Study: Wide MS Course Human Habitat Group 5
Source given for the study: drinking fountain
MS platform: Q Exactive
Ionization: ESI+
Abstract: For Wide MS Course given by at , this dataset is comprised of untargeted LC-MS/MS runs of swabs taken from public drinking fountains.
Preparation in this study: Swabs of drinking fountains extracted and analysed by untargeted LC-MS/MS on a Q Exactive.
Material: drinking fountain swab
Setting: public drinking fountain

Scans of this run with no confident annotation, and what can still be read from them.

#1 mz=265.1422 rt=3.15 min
strong (>30%): 265.141 99.044 105.034
medium (5-30%): 249.148 107.086 109.066 233.119 95.050 123.080 191.106 231.141 247.133 121.102 151.076
Assignment: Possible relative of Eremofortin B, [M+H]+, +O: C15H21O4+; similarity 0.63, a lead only. Candidate ion formulas, none certain: C15H21O4+ (score 0.49, explains 67%). Neutral losses: H2O to 247.133. Low-mass fragments fit 121.102 C9H13+, 107.086 C8H11+, 99.044 C5H7O2+, 95.050 C6H7O+.

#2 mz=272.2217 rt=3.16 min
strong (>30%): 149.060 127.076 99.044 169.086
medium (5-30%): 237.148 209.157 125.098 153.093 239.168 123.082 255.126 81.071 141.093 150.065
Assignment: Composition C15H30NO3+; not identified further. This scan alone may not settle the call.

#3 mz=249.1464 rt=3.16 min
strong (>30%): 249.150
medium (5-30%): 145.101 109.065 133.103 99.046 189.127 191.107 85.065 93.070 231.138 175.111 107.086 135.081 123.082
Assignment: Low-mass fragments fit 109.065 C7H9O+, 107.086 C8H11+, 93.070 C7H9+, 85.065 C5H9O+.

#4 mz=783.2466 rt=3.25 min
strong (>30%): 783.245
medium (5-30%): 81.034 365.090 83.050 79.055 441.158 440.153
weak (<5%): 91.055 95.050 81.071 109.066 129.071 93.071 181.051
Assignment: Composition C37H44NaO17+; not identified further. This ion alone may not settle the call.

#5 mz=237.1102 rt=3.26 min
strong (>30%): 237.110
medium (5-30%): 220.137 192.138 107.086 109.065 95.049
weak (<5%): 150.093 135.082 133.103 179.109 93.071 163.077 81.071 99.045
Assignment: Tentative composition C11H18NaO4+. This ion alone may not settle the call.

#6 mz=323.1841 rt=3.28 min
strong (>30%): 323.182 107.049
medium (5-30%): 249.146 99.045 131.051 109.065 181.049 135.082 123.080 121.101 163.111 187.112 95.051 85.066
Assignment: Low-mass fragments fit 121.101 C9H13+, 109.065 C7H9O+, 107.049 C7H7O+.

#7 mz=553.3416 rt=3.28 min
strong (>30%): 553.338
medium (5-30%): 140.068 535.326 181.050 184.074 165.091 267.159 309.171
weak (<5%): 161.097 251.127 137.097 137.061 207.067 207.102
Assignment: Low-mass fragments fit 137.061 C8H9O2+.

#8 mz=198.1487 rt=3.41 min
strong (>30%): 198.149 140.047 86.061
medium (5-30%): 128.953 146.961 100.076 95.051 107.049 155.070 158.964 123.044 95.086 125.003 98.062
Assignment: Tentative composition C11H20NO2+. This spectrum alone may not be enough to confirm it.
